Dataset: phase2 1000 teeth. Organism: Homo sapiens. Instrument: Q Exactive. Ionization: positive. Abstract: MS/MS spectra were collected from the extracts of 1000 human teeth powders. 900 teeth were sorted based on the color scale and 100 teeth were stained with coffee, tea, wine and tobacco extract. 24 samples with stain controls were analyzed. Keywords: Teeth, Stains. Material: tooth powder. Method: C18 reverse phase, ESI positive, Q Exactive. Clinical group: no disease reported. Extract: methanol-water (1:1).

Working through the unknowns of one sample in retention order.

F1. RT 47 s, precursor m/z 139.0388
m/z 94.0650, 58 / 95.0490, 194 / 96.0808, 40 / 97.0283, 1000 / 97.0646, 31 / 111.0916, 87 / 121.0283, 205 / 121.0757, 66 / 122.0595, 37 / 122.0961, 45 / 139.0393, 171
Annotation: Tentative composition C7H7O3+. Possibly formed in the source.
Peak assignments: 139.0393 = precursor; 121.0283 = C7H5O2+ (loss of H2O); 97.0283 = C5H5O2+ (loss of C2H2O); 95.0490 = C6H7O+ (loss of CO2)

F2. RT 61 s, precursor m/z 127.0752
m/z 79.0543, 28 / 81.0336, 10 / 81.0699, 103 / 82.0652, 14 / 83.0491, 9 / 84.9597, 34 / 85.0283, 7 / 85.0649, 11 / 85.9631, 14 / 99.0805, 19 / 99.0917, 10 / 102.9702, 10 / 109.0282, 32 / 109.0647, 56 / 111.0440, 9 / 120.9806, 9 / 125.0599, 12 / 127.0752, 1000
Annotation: C7H11O2+; most likely C7H10O2 as [M+H]+. No structure assigned.
Chance of each structure for C7H10O2 [M+H]+: 6-heptynoic acid, C#CCCCCC(=O)O: 0.05; 1-Cyclohexene-1-carboxylic acid, O=C(O)C1=CCCCC1: 0.05; not listed: 0.90
Peak assignments: 127.0752 = precursor; 111.0440 = C6H7O2+ (loss of CH4); 109.0647 = C7H9O+ (loss of H2O); 99.0805 = C6H11O+ (loss of CO); 85.0649 = C5H9O+ (loss of C2H2O); 85.0283 = C4H5O2+ (loss of C3H6); 83.0491 = C5H7O+ (loss of C2H4O); 81.0699 = C6H9+ (loss of CH2O2); 81.0336 = C5H5O+ (loss of C2H6O); 79.0543 = C6H7+ (loss of CH4O2)

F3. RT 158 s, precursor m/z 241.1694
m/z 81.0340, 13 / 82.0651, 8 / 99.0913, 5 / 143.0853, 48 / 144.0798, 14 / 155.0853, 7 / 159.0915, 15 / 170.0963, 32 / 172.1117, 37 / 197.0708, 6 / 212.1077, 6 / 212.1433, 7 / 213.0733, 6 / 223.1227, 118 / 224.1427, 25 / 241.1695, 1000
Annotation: Tentative composition C16H21N2+.
Peak assignments: 241.1695 = precursor; 224.1427 = C16H18N+ (loss of NH3); 212.1433 = C15H18N+ (loss of CH3N); 172.1117 = C12H14N+ (loss of C4H7N); 170.0963 = C12H12N+ (loss of C4H9N); 159.0915 = C10H11N2+ (loss of C6H10); 155.0853 = C12H11+ (loss of C4H10N2); 144.0798 = C10H10N+ (loss of C6H11N); 143.0853 = C11H11+ (loss of C5H10N2); 99.0913 = C5H11N2+ (loss of C11H10); 82.0651 = C5H8N+ (loss of C11H13N)

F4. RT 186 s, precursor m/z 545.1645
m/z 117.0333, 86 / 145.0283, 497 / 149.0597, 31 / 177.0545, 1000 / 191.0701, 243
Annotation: Tentatively 3,5-Diferuloylquinic acid, COc1cc(C=CC(=O)OC2CC(O)(C(=O)O)CC(OC(=O)C=Cc3ccc(O)c(OC)c3)C2O)ccc1O or a related isomer (C27H28O12, [M+H]+).
Chance of each structure for C27H28O12 [M+H]+: COc1ccc(C=CC(=O)OC2CC(O)(C(=O)O)CC(O)C2OC(=O)C=Cc2ccc(O)c(OC)c2)cc1O: 0.22; 4,5-Diferuloylquinic acid, COc1cc(C=CC(=O)OC2CC(O)(C(=O)O)CC(O)C2OC(=O)C=Cc2ccc(O)c(OC)c2)ccc1O: 0.06; 3,5-Diferuloylquinic acid, COc1cc(C=CC(=O)OC2CC(O)(C(=O)O)CC(OC(=O)C=Cc3ccc(O)c(OC)c3)C2O)ccc1O: 0.03; not listed: 0.69
Peak assignments: 191.0701 = C11H11O3+; 177.0545 = C10H9O3+; 145.0283 = C9H5O2+; 117.0333 = C8H5O+

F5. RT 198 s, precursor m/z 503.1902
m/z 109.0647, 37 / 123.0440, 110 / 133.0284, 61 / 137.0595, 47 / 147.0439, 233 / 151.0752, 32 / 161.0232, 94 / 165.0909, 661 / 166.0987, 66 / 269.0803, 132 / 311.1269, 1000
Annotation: Tentative composition C26H31O10+.
Peak assignments: 311.1269 = C19H19O4+ (loss of C7H12O6); 269.0803 = C16H13O4+; 165.0909 = C10H13O2+; 161.0232 = C9H5O3+; 147.0439 = C9H7O2+; 137.0595 = C8H9O2+; 133.0284 = C8H5O2+; 123.0440 = C7H7O2+

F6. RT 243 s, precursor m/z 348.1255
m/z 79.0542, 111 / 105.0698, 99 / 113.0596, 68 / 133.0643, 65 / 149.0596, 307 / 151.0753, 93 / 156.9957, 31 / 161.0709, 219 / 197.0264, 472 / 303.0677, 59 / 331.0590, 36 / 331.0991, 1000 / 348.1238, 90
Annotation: Likely 4,4'-Sulfonylbis[2-(prop-2-en-1-yl)phenol], C=CCc1cc(S(=O)(=O)c2ccc(O)c(CC=C)c2)ccc1O or a close isomer (C18H18O4S, [M+NH4]+).
Chance of each structure for C18H18O4S [M+NH4]+: 4,4'-Sulfonylbis[2-(prop-2-en-1-yl)phenol], C=CCc1cc(S(=O)(=O)c2ccc(O)c(CC=C)c2)ccc1O: 0.09; 1-prop-2-enoxy-4-(4-prop-2-enoxyphenyl)sulfonylbenzene, C=CCOc1ccc(S(=O)(=O)c2ccc(OCC=C)cc2)cc1: 0.08; not listed: 0.83
Peak assignments: 348.1238 = precursor; 331.0991 = C18H19O4S+ (loss of NH3); 303.0677 = C16H15O4S+ (loss of C2H7N); 197.0264 = C9H9O3S+ (loss of C9H13NO); 151.0753 = C9H11O2+ (loss of C9H11NO2S); 149.0596 = C9H9O2+ (loss of C9H13NO2S); 133.0643 = C9H9O+; 113.0596 = C6H9O2+; 105.0698 = C8H9+; 79.0542 = C6H7+

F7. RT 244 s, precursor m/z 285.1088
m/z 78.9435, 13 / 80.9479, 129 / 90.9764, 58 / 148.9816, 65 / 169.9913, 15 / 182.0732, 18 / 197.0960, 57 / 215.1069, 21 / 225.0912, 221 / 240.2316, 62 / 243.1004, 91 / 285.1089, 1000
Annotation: C15H18NaO4+; most likely C15H18O4 as [M+Na]+. No structure assigned. This ion alone may not settle the call.
Peak assignments: 285.1089 = precursor; 243.1004 = C15H15O3+ (loss of H3NaO); 225.0912 = C15H13O2+ (loss of H5NaO2); 215.1069 = C14H15O2+ (loss of CH3NaO2); 197.0960 = C14H13O+ (loss of CH5NaO3)

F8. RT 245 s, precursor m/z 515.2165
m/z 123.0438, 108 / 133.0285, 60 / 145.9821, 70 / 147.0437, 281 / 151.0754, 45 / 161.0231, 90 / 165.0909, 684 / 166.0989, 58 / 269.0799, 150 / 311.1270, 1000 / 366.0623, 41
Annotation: Tentative composition C30H31N2O6+.
Peak assignments: 311.1270 = C19H19O4+; 269.0799 = C16H13O4+; 165.0909 = C10H13O2+; 161.0231 = C9H5O3+; 151.0754 = C9H11O2+; 147.0437 = C9H7O2+; 133.0285 = C8H5O2+; 123.0438 = C7H7O2+
